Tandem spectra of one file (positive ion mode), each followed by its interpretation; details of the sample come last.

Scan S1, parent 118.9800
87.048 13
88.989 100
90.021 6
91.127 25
Reads as inorganic or metal-containing ion. A better scan would help confirm this. Retention 11.0 min.

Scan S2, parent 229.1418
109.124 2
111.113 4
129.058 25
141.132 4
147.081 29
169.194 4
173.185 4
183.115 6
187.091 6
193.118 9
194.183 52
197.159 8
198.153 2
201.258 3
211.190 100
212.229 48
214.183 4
Ion formula probably C12H21O4+. A better scan would help confirm this. Much of the strong signal is not assigned to this ion. Retention 11.0 min.

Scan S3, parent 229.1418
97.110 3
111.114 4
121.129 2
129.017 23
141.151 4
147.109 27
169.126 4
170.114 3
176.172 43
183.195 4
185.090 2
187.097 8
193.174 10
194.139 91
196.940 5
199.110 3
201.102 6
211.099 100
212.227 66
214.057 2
Ion formula probably C12H21O4+. A better scan would help confirm this. Much of the strong signal is not assigned to this ion. Retention 11.0 min.

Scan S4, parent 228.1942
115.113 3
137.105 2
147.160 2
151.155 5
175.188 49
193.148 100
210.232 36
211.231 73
Ion formula probably C13H26NO2+. A better scan would help confirm this. Much of the strong signal is not assigned to this ion. Retention 11.1 min.

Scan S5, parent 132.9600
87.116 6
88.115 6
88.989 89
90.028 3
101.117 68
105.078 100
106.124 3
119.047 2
Reads as inorganic or metal-containing ion. A better scan would help confirm this. Retention 11.1 min.

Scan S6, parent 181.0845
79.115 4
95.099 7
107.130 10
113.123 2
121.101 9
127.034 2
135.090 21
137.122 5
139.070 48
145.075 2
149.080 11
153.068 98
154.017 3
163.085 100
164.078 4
Ion formula probably C10H13O3+. A better scan would help confirm this. Much of the strong signal is not assigned to this ion. Retention 11.1 min.

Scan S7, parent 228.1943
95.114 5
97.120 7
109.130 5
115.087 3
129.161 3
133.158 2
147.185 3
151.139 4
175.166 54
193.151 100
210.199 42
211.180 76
Ion formula probably C13H26NO2+. A better scan would help confirm this. Much of the strong signal is not assigned to this ion. Retention 11.1 min.

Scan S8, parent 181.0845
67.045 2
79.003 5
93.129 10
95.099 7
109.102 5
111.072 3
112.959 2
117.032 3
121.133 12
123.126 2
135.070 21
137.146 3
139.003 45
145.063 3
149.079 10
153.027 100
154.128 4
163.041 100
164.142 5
Ion formula probably C10H13O3+. A better scan would help confirm this. Much of the strong signal is not assigned to this ion. Retention 11.1 min.

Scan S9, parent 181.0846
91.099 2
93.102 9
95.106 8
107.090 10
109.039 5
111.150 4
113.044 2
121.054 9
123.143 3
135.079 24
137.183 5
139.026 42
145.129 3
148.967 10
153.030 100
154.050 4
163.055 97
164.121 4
Ion formula probably C10H13O3+. A better scan would help confirm this. Much of the strong signal is not assigned to this ion. Retention 11.1 min.

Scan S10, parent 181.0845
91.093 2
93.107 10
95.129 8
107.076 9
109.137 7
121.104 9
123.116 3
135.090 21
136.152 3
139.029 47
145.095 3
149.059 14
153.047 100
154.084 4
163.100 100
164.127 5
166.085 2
Ion formula probably C10H13O3+. A better scan would help confirm this. Much of the strong signal is not assigned to this ion. Retention 11.1 min.

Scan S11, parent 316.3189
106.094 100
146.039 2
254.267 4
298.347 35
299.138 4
Ion formula probably C19H42NO2+. A better scan would help confirm this. Much of the strong signal is not assigned to this ion. Retention 11.1 min.

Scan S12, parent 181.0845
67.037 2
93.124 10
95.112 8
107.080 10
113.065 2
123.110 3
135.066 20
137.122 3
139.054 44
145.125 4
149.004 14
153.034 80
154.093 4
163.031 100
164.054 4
Ion formula probably C10H13O3+. A better scan would help confirm this. Much of the strong signal is not assigned to this ion. Retention 11.1 min.

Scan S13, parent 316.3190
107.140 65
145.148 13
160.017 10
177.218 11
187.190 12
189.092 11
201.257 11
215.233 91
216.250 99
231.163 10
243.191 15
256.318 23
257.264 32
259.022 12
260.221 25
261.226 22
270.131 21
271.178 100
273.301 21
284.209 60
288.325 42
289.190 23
Ion formula probably C19H42NO2+. A better scan would help confirm this. Much of the strong signal is not assigned to this ion. Retention 11.2 min.

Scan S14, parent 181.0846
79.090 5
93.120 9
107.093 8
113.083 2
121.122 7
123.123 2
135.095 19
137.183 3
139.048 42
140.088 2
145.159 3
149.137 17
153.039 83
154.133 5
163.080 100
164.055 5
Ion formula probably C10H13O3+. A better scan would help confirm this. Much of the strong signal is not assigned to this ion. Retention 11.2 min.

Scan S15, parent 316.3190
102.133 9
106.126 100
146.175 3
Ion formula probably C19H42NO2+. A better scan would help confirm this. Much of the strong signal is not assigned to this ion. Retention 11.2 min.

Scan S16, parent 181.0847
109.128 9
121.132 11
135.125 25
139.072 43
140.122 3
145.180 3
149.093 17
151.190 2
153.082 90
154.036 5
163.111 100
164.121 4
Ion formula probably C10H13O3+. A better scan would help confirm this. Much of the strong signal is not assigned to this ion. Retention 11.2 min.

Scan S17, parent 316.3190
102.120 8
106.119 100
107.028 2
Ion formula probably C19H42NO2+. A better scan would help confirm this. Much of the strong signal is not assigned to this ion. Retention 11.2 min.

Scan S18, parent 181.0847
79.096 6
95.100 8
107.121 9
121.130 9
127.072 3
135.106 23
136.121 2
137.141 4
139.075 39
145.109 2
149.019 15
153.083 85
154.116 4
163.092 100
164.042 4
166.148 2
Ion formula probably C10H13O3+. A better scan would help confirm this. Much of the strong signal is not assigned to this ion. Retention 11.2 min.

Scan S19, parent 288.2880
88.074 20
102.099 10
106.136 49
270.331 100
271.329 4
Ion formula probably C17H38NO2+. A better scan would help confirm this. Much of the strong signal is not assigned to this ion. Retention 11.2 min.

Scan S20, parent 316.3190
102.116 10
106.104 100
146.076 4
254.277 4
Ion formula probably C19H42NO2+. A better scan would help confirm this. Much of the strong signal is not assigned to this ion. Retention 11.2 min.

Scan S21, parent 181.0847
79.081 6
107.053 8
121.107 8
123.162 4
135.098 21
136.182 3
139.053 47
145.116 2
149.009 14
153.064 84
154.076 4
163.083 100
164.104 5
Ion formula probably C10H13O3+. A better scan would help confirm this. Much of the strong signal is not assigned to this ion. Retention 11.2 min.

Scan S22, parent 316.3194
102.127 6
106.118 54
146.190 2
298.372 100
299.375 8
Ion formula probably C19H42NO2+. A better scan would help confirm this. Much of the strong signal is not assigned to this ion. Retention 11.2 min.

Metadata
Organism or sample type: Homo sapiens
MS platform: LTQ Orbitrap Velos (Thermo Scientific)
Study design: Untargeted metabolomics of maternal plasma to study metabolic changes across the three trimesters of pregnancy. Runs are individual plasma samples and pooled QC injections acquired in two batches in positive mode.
Material: maternal plasma
Title: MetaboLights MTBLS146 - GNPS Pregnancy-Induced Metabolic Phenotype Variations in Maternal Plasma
